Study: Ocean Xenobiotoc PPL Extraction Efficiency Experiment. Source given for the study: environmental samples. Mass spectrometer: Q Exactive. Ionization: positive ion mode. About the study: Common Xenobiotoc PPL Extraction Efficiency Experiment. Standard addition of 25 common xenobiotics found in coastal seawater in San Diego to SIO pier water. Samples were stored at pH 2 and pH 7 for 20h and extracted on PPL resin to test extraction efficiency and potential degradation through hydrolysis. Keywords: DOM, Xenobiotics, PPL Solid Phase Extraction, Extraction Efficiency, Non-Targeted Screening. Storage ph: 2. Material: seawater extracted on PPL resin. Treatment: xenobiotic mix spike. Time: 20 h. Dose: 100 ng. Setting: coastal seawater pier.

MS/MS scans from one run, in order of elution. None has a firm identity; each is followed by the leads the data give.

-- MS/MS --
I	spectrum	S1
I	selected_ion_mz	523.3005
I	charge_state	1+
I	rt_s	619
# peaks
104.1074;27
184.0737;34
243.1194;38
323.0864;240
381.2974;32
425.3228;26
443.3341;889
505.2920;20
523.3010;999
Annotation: Likely formula C23H49O9P ([M+Na]+, ion C23H49NaO9P+).

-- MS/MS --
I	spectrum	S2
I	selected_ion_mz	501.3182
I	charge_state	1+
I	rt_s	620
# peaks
85.1017;174 C6H13+
89.0602;658 C4H9O2+
98.9846;106 H4O4P+
125.0000;999 C2H6O4P+
133.0860;616 C6H13O3+
169.0260;382 C4H10O5P+
213.0520;94 C6H14O6P+
257.0785;74 C8H18O7P+
319.1151;620
501.3223;375 C23H50O9P+ precursor
Annotation: Tentatively CCCCCCCCCCCCCOCCOCCOCCOCCOCCOP(=O)(O)O or a related isomer (C23H49O9P, [M+H]+). Likely class: Organic phosphoric acids and derivatives.
Ranked candidates for C23H49O9P [M+H]+: CCCCCCCCCCCCCOCCOCCOCCOCCOCCOP(=O)(O)O (13%); none of these (87%)

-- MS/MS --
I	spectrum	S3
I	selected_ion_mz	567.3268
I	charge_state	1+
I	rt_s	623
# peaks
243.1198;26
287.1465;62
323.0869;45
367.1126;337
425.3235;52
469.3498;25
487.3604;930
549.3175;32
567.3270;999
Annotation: Tentative composition C25H53NaO10P+.

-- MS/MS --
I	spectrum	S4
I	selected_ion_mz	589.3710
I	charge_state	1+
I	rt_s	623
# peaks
85.1017;149 C6H13+
89.0602;474 C4H9O2+
98.9846;92 H4O4P+
125.0000;999 C2H6O4P+
133.0860;256 C6H13O3+
169.0260;384 C4H10O5P+
213.0522;83 C6H14O6P+
257.0782;84 C8H18O7P+
407.1673;215
487.3605;441
Annotation: Likely formula C27H57O11P ([M+H]+, ion C27H58O11P+). Likely class: Organic phosphoric acids and derivatives.
Ranked candidates for C27H57O11P [M+H]+: CCCCCCCCCCCCCOCCOCCOCCOCCOCCOCCOCCOP(=O)(O)O (in silico) (6%); CC(C)CCCCCCCCCCOCCOCCOCCOCCOCCOCCOCCOP(=O)(O)O (in silico) (4%); none of these (90%)

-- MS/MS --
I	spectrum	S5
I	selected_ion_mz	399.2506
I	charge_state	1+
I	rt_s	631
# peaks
81.0705;507 C6H9+
83.0861;430 C6H11+
95.0860;568 C7H11+
101.0965;289 C6H13O+
109.1015;425 C8H13+
123.1170;256 C9H15+
199.0730;999
299.1618;402
345.2787;420
363.2888;346
Annotation: Tentative composition C25H35O4+.

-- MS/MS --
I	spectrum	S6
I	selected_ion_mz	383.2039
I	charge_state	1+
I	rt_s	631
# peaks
81.0705;140 C6H9+
83.0861;88 C6H11+
93.0703;83 C7H9+
95.0859;140 C7H11+
107.0859;93 C8H11+
109.1016;183 C8H13+
121.1014;121
123.0807;136
327.1408;101
383.2038;999 C18H32NaO7+ precursor
Annotation: Tentatively Tributyl citrate, CCCCOC(=O)CC(O)(CC(=O)OCCCC)C(=O)OCCCC or a related isomer (C18H32O7, [M+Na]+).
Ranked candidates for C18H32O7 [M+Na]+: Tributyl citrate, CCCCOC(=O)CC(O)(CC(=O)OCCCC)C(=O)OCCCC (36%); tris(2-methylpropyl) 2-hydroxypropane-1,2,3-tricarboxylate, CC(C)COC(=O)CC(O)(CC(=O)OCC(C)C)C(=O)OCC(C)C (4%); none of these (60%)

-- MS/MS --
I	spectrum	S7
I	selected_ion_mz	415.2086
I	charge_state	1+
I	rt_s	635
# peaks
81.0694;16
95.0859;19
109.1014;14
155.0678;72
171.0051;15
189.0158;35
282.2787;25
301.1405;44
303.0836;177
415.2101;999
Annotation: Likely formula C22H32O6 ([M+Na]+, ion C22H32NaO6+).

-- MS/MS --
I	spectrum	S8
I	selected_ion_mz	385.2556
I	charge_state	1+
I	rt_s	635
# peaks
81.0705;169 C6H9+
95.0860;209 C7H11+
109.1015;143 C8H13+
121.1013;99
135.1168;73 C10H15+
317.2472;118
335.2578;194
349.2728;83
349.3105;110
385.2549;999 C19H38NaO6+ precursor
Annotation: Likely formula C19H38O6 ([M+Na]+, ion C19H38NaO6+). Another ion of the same compound would help confirm this.

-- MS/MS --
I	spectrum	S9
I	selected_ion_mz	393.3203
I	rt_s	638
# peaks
81.0705;168 C6H9+
83.0861;126 C6H11+
85.0654;276 C5H9O+
85.1018;247 C6H13+
89.0602;999
95.0860;204 C7H11+
109.1016;182 C8H13+
121.1015;164
133.0861;478
149.0234;369
Annotation: Likely formula C21H44O6 ([M+H]+, ion C21H45O6+).
Ranked candidates for C21H44O6 [M+H]+: 2-[2-[2-[2-(2-undecoxyethoxy)ethoxy]ethoxy]ethoxy]ethanol, CCCCCCCCCCCOCCOCCOCCOCCOCCO (34%); CCCCCCC(C)CCCOCCOCCOCCOCCOCCO (5%); CCCCCCCC(C)CCOCCOCCOCCOCCOCCO (4%); none of these (57%)

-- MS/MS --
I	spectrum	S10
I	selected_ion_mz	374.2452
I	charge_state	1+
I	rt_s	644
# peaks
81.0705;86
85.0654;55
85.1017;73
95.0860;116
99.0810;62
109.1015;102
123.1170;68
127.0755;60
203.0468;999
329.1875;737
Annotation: Losses from the precursor: C2H7N to 329.1875. Small ions: 127.0755 C7H11O2+, 123.1170 C9H15+, 109.1015 C8H13+, 99.0810 C6H11O+, 95.0860 C7H11+, 85.1017 C6H13+, 85.0654 C5H9O+, 81.0705 C6H9+.

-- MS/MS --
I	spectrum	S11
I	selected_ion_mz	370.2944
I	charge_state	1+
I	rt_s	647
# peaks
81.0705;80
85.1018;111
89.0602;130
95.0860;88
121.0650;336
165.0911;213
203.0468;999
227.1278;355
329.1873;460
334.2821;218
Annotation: Likely formula C21H36O4 ([M+NH4]+, ion C21H40NO4+). Much of the strong signal is not assigned to this ion.

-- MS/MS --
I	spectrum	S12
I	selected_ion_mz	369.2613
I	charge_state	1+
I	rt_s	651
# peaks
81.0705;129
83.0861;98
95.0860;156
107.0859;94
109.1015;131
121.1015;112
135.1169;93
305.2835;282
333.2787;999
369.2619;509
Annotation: Small ions: 135.1169 C10H15+, 109.1015 C8H13+, 107.0859 C8H11+, 95.0860 C7H11+, 83.0861 C6H11+, 81.0705 C6H9+.

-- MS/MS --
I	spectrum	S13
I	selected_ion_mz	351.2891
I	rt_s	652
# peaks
85.1018;492 C6H13+
89.0602;890
90.0635;247
95.0860;278 C7H11+
109.1015;228 C8H13+
133.0860;214
151.0965;999
152.0999;440
333.2783;355
334.3032;303
Annotation: Ion formula C22H39O3+; adduct and structure open.

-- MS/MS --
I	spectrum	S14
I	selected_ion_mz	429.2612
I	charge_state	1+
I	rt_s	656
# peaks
81.0705;139 C6H9+
93.0705;75 C7H9+
95.0860;168 C7H11+
107.0859;88 C8H11+
109.1016;142 C8H13+
121.1015;116
123.1168;78 C9H15+
135.1169;75 C10H15+
317.1354;108
429.2608;999 C24H38NaO5+ precursor
Annotation: Tentative composition C24H38NaO5+.

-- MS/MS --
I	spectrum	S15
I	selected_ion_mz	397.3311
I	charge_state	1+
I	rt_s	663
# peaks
81.0705;265 C6H9+
95.0860;305 C7H11+
107.0859;181 C8H11+
109.1015;344 C8H13+
121.1015;223
123.1169;150 C9H15+
135.1170;188 C10H15+
149.1326;153 C11H17+
333.3149;159
361.3099;999
Annotation: Ion formula C24H45O4+; adduct and structure open. Likely class: Fatty Acyls.

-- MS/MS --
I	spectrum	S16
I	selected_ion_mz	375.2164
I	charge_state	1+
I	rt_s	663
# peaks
81.0705;166 C6H9+
95.0860;263 C7H11+
97.0653;723 C6H9O+
107.0859;96 C8H11+
109.1015;187 C8H13+
121.1013;127
123.1173;143 C9H15+
135.1172;94 C10H15+
149.0234;999 C8H5O3+
192.0808;190
Annotation: Likely formula C22H30O5 ([M+H]+, ion C22H31O5+).

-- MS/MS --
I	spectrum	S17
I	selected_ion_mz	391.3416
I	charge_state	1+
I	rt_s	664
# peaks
81.0705;497 C6H9+
83.0863;302 C6H11+
85.1018;973 C6H13+
89.0603;822
95.0861;689 C7H11+
97.1016;411 C7H13+
109.1017;494 C8H13+
111.1171;332 C8H15+
123.1171;293 C9H15+
149.0234;999
Annotation: Likely formula C22H46O5 ([M+H]+, ion C22H47O5+).
Ranked candidates for C22H46O5 [M+H]+: 2-[2-[2-(2-tetradecoxyethoxy)ethoxy]ethoxy]ethanol, CCCCCCCCCCCCCCOCCOCCOCCOCCO (27%); none of these (73%)

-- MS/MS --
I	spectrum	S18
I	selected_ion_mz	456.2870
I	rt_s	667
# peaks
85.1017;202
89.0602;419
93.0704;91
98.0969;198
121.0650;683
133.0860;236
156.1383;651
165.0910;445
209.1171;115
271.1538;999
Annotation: Small ions: 156.1383 C9H18NO+, 133.0860 C6H13O3+, 121.0650 C8H9O+, 98.0969 C6H12N+, 93.0704 C7H9+, 89.0602 C4H9O2+, 85.1017 C6H13+. Often a marker: 133.0860 (polyethylene glycol unit), 89.0602 (polyethylene glycol unit); isomers are possible.

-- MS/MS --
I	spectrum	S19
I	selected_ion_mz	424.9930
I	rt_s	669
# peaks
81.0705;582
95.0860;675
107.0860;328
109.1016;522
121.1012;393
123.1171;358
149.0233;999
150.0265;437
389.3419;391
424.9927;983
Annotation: Small ions: 149.0233 C8H5O3+, 123.1171 C9H15+, 109.1016 C8H13+, 107.0860 C8H11+, 95.0860 C7H11+, 81.0705 C6H9+. Often a marker: 149.0233 (phthalate); isomers are possible.

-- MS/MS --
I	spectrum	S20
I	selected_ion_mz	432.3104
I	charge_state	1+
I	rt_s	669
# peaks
95.0861;114 C7H11+
98.0969;126 C6H12N+
109.1015;193 C8H13+
121.1015;143
147.0804;136 C10H11O+
149.1326;123 C11H17+
151.1118;110 C10H15O+
396.2897;227 C26H38NO2+ (2 H2O lost)
414.3002;999
432.3112;719 C26H42NO4+ precursor
Annotation: Ion formula C26H42NO4+; adduct and structure open.

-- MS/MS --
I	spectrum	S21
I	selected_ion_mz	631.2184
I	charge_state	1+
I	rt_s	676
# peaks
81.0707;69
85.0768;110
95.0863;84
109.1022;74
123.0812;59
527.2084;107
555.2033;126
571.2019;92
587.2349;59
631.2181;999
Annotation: Small ions: 95.0863 C7H11+.

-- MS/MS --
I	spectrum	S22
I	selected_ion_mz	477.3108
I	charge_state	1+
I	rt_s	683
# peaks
81.0705;48 C6H9+
107.0859;53 C8H11+
109.1016;72 C8H13+
167.1431;43 C11H19O+
192.0807;999 C14H10N+
194.0965;120 C14H12N+
220.0756;310 C15H10NO+
263.1176;255
279.1121;70
323.1394;53 C19H19N2O3+
Annotation: Tentative composition C30H41N2O3+.

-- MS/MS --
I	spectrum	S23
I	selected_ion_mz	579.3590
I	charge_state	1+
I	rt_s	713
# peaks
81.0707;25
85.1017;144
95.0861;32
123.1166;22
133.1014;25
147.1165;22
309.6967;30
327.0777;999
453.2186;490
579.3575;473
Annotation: Likely formula C36H51O4P ([M+H]+, ion C36H52O4P+).

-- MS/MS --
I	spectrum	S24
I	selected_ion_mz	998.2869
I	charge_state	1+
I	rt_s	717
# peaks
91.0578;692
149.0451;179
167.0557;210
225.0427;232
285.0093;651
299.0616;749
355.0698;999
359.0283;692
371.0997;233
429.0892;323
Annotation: Reads as siloxane background ion.

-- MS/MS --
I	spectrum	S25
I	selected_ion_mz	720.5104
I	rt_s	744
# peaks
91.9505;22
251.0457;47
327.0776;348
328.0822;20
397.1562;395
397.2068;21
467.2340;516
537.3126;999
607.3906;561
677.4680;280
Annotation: Tentative formulas, best first: C38H76NO7P2+, score 0.08.

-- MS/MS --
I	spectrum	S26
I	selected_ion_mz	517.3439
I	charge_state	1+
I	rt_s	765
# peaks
85.1018;82 C6H13+
91.0547;49 C7H7+
189.0311;66 C7H10O4P+
265.0622;999 C13H14O4P+
391.2029;507
517.3436;289 C31H50O4P+ precursor
Annotation: Tentative composition C31H50O4P+. Likely class: Organic phosphoric acids and derivatives.

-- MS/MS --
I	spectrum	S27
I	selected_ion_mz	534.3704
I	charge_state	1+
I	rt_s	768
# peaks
85.1018;87 C6H13+
91.0549;28
189.0317;56 C7H10O4P+
265.0624;999 C13H14O4P+
391.2034;619 C22H32O4P+
517.3444;823 C31H50O4P+ (NH3 lost)
Annotation: Tentative composition C31H53NO4P+. Likely class: Organic phosphoric acids and derivatives.

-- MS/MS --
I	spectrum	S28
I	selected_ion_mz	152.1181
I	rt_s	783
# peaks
83.0610;167 C4H7N2+ (C4H7N lost)
88.0049;337
94.0657;177 C6H8N+ (C2H6N2 lost)
97.0765;287 C5H9N2+ (C3H5N lost)
109.0764;440 C6H9N2+ (C2H5N lost)
110.0717;490 C5H8N3+ (C3H6 lost)
111.0920;484 C6H11N2+ (C2H3N lost)
122.0716;227 C6H8N3+ (C2H6 lost)
135.0917;285 C8H11N2+ (NH3 lost)
152.1181;999 C8H14N3+ precursor
Annotation: Ion formula C8H14N3+; adduct and structure open. This scan alone may not settle the call.
